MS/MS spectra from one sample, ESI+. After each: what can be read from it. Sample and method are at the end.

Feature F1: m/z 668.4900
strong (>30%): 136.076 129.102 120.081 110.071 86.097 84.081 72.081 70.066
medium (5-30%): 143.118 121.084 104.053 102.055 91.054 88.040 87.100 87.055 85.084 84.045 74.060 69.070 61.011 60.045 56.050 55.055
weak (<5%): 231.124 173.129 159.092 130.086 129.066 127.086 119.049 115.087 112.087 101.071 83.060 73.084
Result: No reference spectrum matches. No confident formula. By mass alone: 143.118 C7H15N2O+, 136.076 C8H10NO+, 120.081 C8H10N+, 110.071 C5H8N3+, 102.055 C4H8NO2+, 91.054 C7H7+, 88.040 C3H6NO2+, 87.055 C3H7N2O+, 86.097 C5H12N+, 84.081 C5H10N+, 84.045 C4H6NO+, 74.060 C3H8NO+, 72.081 C4H10N+, 70.066 C4H8N+, 69.070 C5H9+, 60.045 C2H6NO+, 56.050 C3H6N+, 55.055 C4H7+. tR 4.4 min.

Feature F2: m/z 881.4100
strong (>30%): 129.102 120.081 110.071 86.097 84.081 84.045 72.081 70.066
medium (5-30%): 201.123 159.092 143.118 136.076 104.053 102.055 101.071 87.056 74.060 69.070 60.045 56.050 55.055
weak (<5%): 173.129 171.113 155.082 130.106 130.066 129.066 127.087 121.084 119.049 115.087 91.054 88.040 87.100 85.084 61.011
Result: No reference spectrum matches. No confident formula. By mass alone: 159.092 C10H11N2+, 143.118 C7H15N2O+, 136.076 C8H10NO+, 120.081 C8H10N+, 110.071 C5H8N3+, 102.055 C4H8NO2+, 101.071 C4H9N2O+, 87.056 C3H7N2O+, 86.097 C5H12N+, 84.081 C5H10N+, 84.045 C4H6NO+, 74.060 C3H8NO+, 72.081 C4H10N+, 70.066 C4H8N+, 69.070 C5H9+, 60.045 C2H6NO+, 56.050 C3H6N+, 55.055 C4H7+. tR 4.4 min.

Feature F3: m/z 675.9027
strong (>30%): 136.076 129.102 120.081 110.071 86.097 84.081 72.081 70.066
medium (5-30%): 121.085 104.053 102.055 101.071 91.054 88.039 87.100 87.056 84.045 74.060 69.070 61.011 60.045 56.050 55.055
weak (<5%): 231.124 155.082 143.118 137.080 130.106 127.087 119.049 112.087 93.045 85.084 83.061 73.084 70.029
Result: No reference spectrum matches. No confident formula. By mass alone: 136.076 C8H10NO+, 120.081 C8H10N+, 110.071 C5H8N3+, 102.055 C4H8NO2+, 101.071 C4H9N2O+, 91.054 C7H7+, 88.039 C3H6NO2+, 87.056 C3H7N2O+, 86.097 C5H12N+, 84.081 C5H10N+, 84.045 C4H6NO+, 74.060 C3H8NO+, 72.081 C4H10N+, 70.066 C4H8N+, 69.070 C5H9+, 60.045 C2H6NO+, 56.050 C3H6N+, 55.055 C4H7+. tR 4.4 min.

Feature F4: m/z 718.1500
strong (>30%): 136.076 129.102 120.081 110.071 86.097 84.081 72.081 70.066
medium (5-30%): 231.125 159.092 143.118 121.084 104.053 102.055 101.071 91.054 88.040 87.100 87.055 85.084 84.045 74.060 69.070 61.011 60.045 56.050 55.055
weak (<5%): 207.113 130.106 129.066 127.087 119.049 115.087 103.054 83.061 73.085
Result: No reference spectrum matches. No confident formula. By mass alone: 159.092 C10H11N2+, 136.076 C8H10NO+, 120.081 C8H10N+, 110.071 C5H8N3+, 102.055 C4H8NO2+, 101.071 C4H9N2O+, 91.054 C7H7+, 88.040 C3H6NO2+, 87.055 C3H7N2O+, 86.097 C5H12N+, 84.081 C5H10N+, 84.045 C4H6NO+, 74.060 C3H8NO+, 72.081 C4H10N+, 70.066 C4H8N+, 69.070 C5H9+, 60.045 C2H6NO+, 56.050 C3H6N+, 55.055 C4H7+. tR 4.5 min.

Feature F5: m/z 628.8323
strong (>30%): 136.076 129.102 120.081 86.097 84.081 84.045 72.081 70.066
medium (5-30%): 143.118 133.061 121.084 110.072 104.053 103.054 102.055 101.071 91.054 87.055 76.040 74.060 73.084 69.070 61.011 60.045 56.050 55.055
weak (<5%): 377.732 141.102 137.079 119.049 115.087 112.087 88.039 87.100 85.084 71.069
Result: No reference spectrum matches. No confident formula. By mass alone: 143.118 C7H15N2O+, 136.076 C8H10NO+, 120.081 C8H10N+, 110.072 C5H8N3+, 103.054 C8H7+, 102.055 C4H8NO2+, 101.071 C4H9N2O+, 91.054 C7H7+, 87.055 C3H7N2O+, 86.097 C5H12N+, 84.081 C5H10N+, 84.045 C4H6NO+, 76.040 C2H6NO2+, 74.060 C3H8NO+, 72.081 C4H10N+, 70.066 C4H8N+, 69.070 C5H9+, 60.045 C2H6NO+, 56.050 C3H6N+, 55.055 C4H7+. tR 4.5 min.

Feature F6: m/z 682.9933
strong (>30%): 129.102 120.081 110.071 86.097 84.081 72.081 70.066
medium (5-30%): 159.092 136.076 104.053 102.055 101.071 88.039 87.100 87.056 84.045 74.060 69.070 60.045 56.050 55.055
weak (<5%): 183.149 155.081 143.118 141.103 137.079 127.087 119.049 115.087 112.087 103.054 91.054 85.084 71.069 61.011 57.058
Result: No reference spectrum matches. No confident formula. By mass alone: 159.092 C10H11N2+, 136.076 C8H10NO+, 120.081 C8H10N+, 110.071 C5H8N3+, 102.055 C4H8NO2+, 101.071 C4H9N2O+, 88.039 C3H6NO2+, 87.056 C3H7N2O+, 86.097 C5H12N+, 84.081 C5H10N+, 84.045 C4H6NO+, 74.060 C3H8NO+, 72.081 C4H10N+, 70.066 C4H8N+, 69.070 C5H9+, 60.045 C2H6NO+, 56.050 C3H6N+, 55.055 C4H7+. tR 4.5 min.

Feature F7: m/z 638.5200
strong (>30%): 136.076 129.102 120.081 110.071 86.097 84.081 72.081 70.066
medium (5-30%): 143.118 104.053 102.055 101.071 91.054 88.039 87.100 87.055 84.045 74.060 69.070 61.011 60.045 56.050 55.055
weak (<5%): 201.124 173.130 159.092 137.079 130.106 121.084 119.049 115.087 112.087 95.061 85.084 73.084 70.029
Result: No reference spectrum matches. No confident formula. By mass alone: 143.118 C7H15N2O+, 136.076 C8H10NO+, 120.081 C8H10N+, 110.071 C5H8N3+, 102.055 C4H8NO2+, 101.071 C4H9N2O+, 91.054 C7H7+, 88.039 C3H6NO2+, 87.055 C3H7N2O+, 86.097 C5H12N+, 84.081 C5H10N+, 84.045 C4H6NO+, 74.060 C3H8NO+, 72.081 C4H10N+, 70.066 C4H8N+, 69.070 C5H9+, 60.045 C2H6NO+, 56.050 C3H6N+, 55.055 C4H7+. tR 4.6 min.

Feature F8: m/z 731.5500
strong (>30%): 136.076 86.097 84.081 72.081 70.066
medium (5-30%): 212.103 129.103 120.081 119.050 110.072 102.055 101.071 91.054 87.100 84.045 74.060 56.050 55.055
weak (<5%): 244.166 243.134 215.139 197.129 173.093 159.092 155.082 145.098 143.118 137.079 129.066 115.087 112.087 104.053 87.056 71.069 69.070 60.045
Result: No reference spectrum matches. No confident formula. By mass alone: 136.076 C8H10NO+, 120.081 C8H10N+, 110.072 C5H8N3+, 102.055 C4H8NO2+, 101.071 C4H9N2O+, 91.054 C7H7+, 86.097 C5H12N+, 84.081 C5H10N+, 84.045 C4H6NO+, 74.060 C3H8NO+, 72.081 C4H10N+, 70.066 C4H8N+, 56.050 C3H6N+, 55.055 C4H7+. tR 4.6 min.

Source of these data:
Sample origin: Mus musculus
Acquired on: Q Exactive
Run details: extract: methanol-water (1:1); material: duodenum; method: reverse phase C18, positive ESI, Q Exactive
Dataset: ABX 3D Mouse Plates 1-16
